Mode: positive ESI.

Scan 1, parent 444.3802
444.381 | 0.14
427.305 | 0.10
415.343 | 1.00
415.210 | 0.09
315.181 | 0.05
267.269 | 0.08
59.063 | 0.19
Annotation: Candidate ion formulas, none certain: C24H50N3O4+, score 0.11. Retention time: 3.3 min.

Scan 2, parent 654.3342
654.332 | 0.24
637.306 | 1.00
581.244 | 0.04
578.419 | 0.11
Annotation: Candidate ion formulas, none certain: C29H52NO15+, score 0.54. If right, neutral C29H48O15, [M+NH4]+. Neutral losses: NH3 to 637.306. Retention time: 3.4 min.

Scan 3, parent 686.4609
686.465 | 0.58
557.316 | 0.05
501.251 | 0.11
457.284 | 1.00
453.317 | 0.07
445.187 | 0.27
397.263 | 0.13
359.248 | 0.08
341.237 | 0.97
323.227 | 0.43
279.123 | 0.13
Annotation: Candidate ion formulas, none certain: C40H64NO8+, score 0.36. Retention time: 3.6 min.

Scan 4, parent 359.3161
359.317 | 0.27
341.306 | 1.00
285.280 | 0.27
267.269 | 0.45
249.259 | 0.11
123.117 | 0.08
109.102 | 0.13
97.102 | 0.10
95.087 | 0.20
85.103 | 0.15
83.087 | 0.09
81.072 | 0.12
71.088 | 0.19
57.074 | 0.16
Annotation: Fragment formulas: 341.306 C21H41O3+, 267.269 C18H35O+. Likely the lipid MG 18:0 (C21H42O4, [M+H]+). (p = 0.74). Retention time: 3.6 min.

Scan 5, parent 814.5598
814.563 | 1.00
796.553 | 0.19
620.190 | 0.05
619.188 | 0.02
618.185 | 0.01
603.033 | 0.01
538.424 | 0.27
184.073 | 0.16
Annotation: Assigned ions: 796.553 C44H79NO9P+, 538.424 C28H61NO6P+, 184.073 C5H15NO4P+. Ion C44H81NO10P+, likely [M+H]+ of C44H80NO10P; structure open. (p = 0.71). Retention time: 3.8 min.

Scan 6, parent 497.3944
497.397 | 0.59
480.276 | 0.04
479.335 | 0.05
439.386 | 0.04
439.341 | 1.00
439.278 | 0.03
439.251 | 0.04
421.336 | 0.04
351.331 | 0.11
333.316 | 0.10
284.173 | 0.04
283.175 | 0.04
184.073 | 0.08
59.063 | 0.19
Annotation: Candidate ion formulas, none certain: C28H53N2O5+, score 0.20. Retention time: 4.0 min.

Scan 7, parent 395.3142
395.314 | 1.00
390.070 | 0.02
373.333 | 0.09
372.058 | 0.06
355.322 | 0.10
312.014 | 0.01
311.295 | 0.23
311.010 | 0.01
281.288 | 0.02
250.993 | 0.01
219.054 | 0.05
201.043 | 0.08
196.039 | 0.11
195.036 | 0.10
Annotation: The ion is C22H44NaO4+. This ion alone may not settle the call. Retention time: 4.1 min.

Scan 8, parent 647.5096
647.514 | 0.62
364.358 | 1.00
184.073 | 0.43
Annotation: Assigned ions: 364.358 C24H46NO+, 184.073 C5H15NO4P+. Ion C35H72N2O6P+, likely [M+H]+ of C35H71N2O6P; structure open. (p = 0.72). Retention time: 4.3 min.

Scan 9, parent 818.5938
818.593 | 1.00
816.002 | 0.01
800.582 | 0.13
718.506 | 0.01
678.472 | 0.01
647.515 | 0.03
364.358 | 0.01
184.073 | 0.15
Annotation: Main product ions: 800.582 C44H83NO9P+, 718.506 C38H73NO9P+, 678.472 C35H69NO9P+, 184.073 C5H15NO4P+. Ion C44H85NO10P+, likely [M+H]+ of C44H84NO10P; structure open. Class: Glycerophospholipids. (p = 0.79). Retention time: 4.4 min.

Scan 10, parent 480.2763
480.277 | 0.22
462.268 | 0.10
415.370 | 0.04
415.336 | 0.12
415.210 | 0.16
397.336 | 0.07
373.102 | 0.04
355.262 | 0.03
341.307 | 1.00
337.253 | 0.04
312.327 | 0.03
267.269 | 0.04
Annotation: Candidate ion formulas, none certain: C26H42NO5S+, score 0.60. Retention time: 4.4 min.

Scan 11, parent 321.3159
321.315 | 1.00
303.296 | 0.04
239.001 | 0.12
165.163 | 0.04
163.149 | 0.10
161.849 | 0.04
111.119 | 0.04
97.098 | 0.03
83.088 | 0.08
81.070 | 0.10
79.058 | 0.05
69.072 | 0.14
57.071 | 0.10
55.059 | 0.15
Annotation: Assigned ions: 163.149 C12H19+, 81.070 C6H9+. Tentative composition C22H41O+. Retention time: 4.5 min.

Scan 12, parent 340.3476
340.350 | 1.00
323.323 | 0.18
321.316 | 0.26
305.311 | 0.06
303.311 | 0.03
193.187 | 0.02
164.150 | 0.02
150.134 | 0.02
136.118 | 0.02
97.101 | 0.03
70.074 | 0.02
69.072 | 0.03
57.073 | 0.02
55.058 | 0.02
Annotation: Neutral losses: NH3 to 323.323, H2O + NH3 to 305.311. Small ions: 97.101 C7H13+. Retention time: 4.5 min.

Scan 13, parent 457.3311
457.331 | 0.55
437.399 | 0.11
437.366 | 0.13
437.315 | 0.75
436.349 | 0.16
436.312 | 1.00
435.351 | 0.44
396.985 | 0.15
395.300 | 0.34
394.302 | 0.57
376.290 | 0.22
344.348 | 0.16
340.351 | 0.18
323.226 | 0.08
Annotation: Tentative composition C27H46NaO4+. This ion alone may not settle the call. Much of the strong signal is not assigned to this ion. Retention time: 4.5 min.

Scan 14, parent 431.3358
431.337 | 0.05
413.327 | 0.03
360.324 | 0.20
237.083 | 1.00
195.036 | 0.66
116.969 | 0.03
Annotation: Tentative composition C24H47O6+. Much of the strong signal is not assigned to this ion. Retention time: 4.5 min.

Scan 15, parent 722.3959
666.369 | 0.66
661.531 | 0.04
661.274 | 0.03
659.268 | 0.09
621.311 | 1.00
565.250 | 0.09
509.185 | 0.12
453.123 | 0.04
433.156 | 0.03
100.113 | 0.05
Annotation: Candidate ion formulas, none certain: C34H60NO15+, score 0.28. Retention time: 4.7 min.

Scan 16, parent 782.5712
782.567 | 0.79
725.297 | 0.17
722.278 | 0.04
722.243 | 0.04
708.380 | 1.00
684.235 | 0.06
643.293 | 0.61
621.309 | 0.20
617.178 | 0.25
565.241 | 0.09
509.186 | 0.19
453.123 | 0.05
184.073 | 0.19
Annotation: Tentative composition C44H81NO8P+. Much of the strong signal is not assigned to this ion. Retention time: 4.8 min.

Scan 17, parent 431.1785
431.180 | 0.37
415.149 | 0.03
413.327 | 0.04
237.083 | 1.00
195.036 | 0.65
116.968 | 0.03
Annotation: Tentative composition C26H27N2O2S+. (p = 0.65). Retention time: 4.9 min.
Structure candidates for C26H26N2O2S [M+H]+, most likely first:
- 46% CC(C)(C)c1ccc2oc(-c3ccc(-c4nc5cc(C(C)(C)C)ccc5o4)s3)nc2c1
- 8% CC1(C)CCN2CCC(C)(C)c3c2c1cc1cc(-c2nc4ccccc4s2)c(=O)oc31
- 46% none of these

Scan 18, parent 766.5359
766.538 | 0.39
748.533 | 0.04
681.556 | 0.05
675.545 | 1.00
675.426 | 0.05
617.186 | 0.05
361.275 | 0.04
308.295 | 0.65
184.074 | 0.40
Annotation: Peaks explained: 361.275 C23H37O3+, 308.295 C20H38NO+, 184.074 C5H15NO4P+. Ion C43H77NO8P+, likely [M+H]+ of C43H76NO8P; structure open. (p = 0.71). Retention time: 5.1 min.

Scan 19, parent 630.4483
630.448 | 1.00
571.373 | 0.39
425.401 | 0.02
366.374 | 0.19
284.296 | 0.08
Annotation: Peaks explained: 571.373 C29H57NaO7P+, 425.401 C27H53O3+, 366.374 C24H48NO+, 284.296 C18H38NO+. Ion C32H66NNaO7P+, likely [M+Na]+ of C32H66NO7P; structure open. Class: Glycerophospholipids. (p = 0.89). Retention time: 5.1 min.

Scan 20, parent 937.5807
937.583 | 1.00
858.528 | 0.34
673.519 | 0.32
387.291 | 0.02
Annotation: A weak lead: PI 42:7, C51H85O13P, [M+H]+. (p = 0.61). Retention time: 5.2 min.

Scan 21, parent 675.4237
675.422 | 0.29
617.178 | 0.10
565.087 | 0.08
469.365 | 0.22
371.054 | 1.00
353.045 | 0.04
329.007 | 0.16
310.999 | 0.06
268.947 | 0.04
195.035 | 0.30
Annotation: Tentative composition C40H60NaO7+. This ion alone may not settle the call. Retention time: 5.4 min.

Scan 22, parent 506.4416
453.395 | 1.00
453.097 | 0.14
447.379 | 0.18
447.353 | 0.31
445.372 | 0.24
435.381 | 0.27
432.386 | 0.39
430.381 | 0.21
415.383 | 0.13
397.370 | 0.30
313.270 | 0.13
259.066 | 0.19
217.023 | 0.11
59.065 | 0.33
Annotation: Peaks explained: 453.395 C28H53O4+, 397.370 C25H49O3+. Tentative composition C28H60NO6+. Retention time: 5.5 min.

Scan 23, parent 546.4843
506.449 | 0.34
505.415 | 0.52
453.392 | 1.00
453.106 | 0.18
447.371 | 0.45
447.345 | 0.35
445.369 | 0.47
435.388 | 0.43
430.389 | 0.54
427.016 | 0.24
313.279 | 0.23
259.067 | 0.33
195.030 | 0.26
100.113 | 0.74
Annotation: Small ions: 100.113 C6H14N+. Retention time: 5.5 min.

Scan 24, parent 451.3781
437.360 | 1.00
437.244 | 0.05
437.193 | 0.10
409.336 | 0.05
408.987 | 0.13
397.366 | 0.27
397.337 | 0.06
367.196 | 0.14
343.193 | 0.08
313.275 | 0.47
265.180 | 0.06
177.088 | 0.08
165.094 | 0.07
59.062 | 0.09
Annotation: Main product ions: 397.366 C25H49O3+, 313.275 C19H37O3+. Tentative composition C28H51O4+. Retention time: 5.5 min.

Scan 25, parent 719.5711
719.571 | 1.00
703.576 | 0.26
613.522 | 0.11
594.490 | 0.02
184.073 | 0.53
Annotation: Ion C39H80N2O7P+, likely [M+H]+ of C39H79N2O7P; structure open. (p = 0.83). Retention time: 5.6 min.

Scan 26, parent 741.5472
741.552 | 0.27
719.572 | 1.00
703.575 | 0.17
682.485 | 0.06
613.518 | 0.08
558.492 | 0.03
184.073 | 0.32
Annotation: Tentative composition C39H79N2NaO7P+. Much of the strong signal is not assigned to this ion. Retention time: 5.6 min.

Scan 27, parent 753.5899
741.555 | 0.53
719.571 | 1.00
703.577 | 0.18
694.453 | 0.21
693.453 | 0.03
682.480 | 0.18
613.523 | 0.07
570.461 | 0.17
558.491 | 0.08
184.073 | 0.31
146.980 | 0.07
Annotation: Main product ions: 703.577 C39H80N2O6P+, 558.491 C36H64NO3+, 184.073 C5H15NO4P+. Tentative composition C43H82N2O6P+. Retention time: 5.6 min.

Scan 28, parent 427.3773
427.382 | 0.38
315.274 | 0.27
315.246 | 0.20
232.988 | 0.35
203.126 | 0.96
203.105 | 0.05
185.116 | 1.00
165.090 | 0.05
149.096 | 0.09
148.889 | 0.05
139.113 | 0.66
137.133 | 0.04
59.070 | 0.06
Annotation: Tentative composition C26H51O4+. A better scan would help confirm this. Retention time: 5.6 min.

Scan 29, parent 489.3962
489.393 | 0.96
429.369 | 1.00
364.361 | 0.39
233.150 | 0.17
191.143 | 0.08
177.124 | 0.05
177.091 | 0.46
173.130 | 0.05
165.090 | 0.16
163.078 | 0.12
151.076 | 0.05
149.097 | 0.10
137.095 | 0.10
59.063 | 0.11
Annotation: Tentative composition C31H53O4+. A better scan would help confirm this. Retention time: 5.7 min.

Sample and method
Organism: Mus musculus
Time: 10.1 months of age
Method: QTOF positive mode
Material: plasma
Treatment: Mediterranean diet (maternal)
Dataset: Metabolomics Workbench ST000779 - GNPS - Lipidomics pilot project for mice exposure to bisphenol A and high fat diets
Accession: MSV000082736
